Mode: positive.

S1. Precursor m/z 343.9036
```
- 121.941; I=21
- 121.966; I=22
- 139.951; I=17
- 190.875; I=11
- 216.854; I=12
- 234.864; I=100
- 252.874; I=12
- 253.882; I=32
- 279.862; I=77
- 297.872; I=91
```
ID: Reads as inorganic or metal-containing ion. RT = 13.2 min

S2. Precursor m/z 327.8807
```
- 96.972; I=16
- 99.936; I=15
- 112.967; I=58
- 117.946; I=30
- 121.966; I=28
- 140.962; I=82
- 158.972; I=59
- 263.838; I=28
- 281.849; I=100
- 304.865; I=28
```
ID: Reads as inorganic or metal-containing ion. RT = 13.7 min

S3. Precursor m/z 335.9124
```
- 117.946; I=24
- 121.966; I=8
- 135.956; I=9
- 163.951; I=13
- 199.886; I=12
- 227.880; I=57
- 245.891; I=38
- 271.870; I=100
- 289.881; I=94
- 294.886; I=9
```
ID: Reads as inorganic or metal-containing ion. RT = 14.4 min

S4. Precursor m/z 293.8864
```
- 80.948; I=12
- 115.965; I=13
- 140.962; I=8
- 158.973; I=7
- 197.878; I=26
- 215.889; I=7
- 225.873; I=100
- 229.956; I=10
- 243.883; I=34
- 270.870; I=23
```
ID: Reads as inorganic or metal-containing ion. RT = 14.7 min

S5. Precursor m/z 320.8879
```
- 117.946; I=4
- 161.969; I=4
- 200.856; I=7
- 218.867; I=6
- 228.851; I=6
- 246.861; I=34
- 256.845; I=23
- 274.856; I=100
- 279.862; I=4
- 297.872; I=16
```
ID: Reads as inorganic or metal-containing ion. RT = 15.0 min

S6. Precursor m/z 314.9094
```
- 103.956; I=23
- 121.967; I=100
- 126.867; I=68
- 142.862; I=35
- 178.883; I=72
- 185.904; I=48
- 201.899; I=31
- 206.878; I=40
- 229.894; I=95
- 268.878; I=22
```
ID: Reads as inorganic or metal-containing ion. RT = 17.2 min

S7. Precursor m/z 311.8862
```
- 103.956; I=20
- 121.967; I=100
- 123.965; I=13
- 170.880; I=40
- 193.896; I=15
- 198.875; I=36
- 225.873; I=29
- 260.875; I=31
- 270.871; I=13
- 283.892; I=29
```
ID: Reads as inorganic or metal-containing ion. RT = 17.2 min

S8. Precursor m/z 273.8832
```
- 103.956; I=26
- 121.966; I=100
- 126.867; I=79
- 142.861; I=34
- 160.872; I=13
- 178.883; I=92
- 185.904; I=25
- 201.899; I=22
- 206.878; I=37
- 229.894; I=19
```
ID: Reads as inorganic or metal-containing ion. RT = 17.2 min

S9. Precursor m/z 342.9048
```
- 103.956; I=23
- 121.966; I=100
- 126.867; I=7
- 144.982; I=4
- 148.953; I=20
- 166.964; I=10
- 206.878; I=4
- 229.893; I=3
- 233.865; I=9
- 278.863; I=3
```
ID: Reads as inorganic or metal-containing ion. RT = 17.2 min

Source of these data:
Instrument: Q Exactive
Run details: treatment: mixed metals added (Zn, Fe, Cu, Co, Ni, Mn); material: siderophore standard mixture; run type: standard; setting: pH 2; dose: 100
Dataset: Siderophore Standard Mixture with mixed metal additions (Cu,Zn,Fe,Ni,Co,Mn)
Tags: metal addition, siderophore, ionophore, copper, iron, zinc
Accession: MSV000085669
